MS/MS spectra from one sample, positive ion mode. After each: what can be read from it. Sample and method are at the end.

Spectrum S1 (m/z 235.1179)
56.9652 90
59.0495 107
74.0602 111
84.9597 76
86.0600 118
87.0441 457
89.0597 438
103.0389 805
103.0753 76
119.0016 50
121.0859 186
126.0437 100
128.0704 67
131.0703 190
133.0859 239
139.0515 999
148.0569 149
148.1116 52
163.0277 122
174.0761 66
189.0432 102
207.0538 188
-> Tentative composition C10H19O6+. A better scan would help confirm this. Observed at 0.6 min.
Peak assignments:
- m/z 59.0495 C3H7O+
- m/z 87.0441 C4H7O2+
- m/z 89.0597 C4H9O2+
- m/z 103.0389 C4H7O3+
- m/z 103.0753 C5H11O2+
- m/z 131.0703 C6H11O3+

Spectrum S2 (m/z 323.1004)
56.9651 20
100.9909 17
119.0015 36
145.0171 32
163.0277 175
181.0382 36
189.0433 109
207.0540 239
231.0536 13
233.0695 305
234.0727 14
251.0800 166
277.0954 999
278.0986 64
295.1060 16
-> Reads as metal adduct ion. Observed at 0.6 min.

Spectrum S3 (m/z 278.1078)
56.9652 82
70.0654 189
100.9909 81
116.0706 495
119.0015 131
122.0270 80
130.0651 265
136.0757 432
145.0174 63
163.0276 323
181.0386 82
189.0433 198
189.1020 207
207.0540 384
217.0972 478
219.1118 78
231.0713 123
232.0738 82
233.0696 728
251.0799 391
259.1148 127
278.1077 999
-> Fragments with one fitting formula: 70.0654 C4H8N+. Possible markers: 70.0654 (proline immonium). Observed at 0.6 min.

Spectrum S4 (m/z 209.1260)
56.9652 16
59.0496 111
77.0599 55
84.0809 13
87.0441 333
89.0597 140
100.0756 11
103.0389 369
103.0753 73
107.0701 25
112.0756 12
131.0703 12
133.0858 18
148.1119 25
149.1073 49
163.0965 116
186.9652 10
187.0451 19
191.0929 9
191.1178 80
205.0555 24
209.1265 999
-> Tentative composition C9H18N2NaO2+. Observed at 0.6 min.
Peak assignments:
- m/z 59.0496 C3H7O+
- m/z 77.0599 C3H9O2+
- m/z 87.0441 C4H7O2+
- m/z 103.0753 C5H11O2+
- m/z 149.1073 C9H13N2+
- m/z 209.1265 C9H18N2NaO2+ precursor

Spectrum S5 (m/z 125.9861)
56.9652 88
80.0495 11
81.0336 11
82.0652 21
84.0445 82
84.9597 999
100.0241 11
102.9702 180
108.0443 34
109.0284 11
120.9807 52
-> Probably not a sample metabolite as such: calcium adduct ion, CaC3H4NO2+. Observed at 0.6 min.

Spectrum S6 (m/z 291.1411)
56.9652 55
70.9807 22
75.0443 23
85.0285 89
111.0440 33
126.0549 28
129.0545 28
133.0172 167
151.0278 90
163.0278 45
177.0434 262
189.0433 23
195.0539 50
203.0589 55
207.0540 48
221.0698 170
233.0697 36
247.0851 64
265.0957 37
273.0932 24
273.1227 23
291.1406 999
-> Probably not a sample metabolite as such: calcium adduct ion, CaC11H27N2O2S+. Observed at 0.6 min.

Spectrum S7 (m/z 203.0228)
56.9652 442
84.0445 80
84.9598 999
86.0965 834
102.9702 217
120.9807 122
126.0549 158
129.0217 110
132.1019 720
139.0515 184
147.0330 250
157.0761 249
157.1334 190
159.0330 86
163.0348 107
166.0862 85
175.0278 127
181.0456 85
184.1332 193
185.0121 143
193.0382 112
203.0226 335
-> Probably not a sample metabolite as such: calcium adduct ion, CaC6H11O5+. Observed at 0.6 min.

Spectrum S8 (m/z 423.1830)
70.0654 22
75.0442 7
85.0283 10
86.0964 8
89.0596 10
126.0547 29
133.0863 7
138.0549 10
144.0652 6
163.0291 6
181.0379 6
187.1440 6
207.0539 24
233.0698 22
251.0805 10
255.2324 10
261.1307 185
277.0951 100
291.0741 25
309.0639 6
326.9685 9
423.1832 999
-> Mass differences fit C6H10O5 to 261.1307. Fragments with one fitting formula: 138.0549 C7H8NO2+, 126.0547 C6H8NO2+, 89.0596 C4H9O2+, 85.0283 C4H5O2+, 70.0654 C4H8N+. Observed at 0.6 min.

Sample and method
Source: Homo sapiens
Instrument: Q Exactive
Study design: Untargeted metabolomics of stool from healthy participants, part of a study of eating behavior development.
Clinical group: healthy
Method: C18 RP-UHPLC, Q Exactive, positive mode
Extract: ethanol-water (9:1)
Material: stool
Data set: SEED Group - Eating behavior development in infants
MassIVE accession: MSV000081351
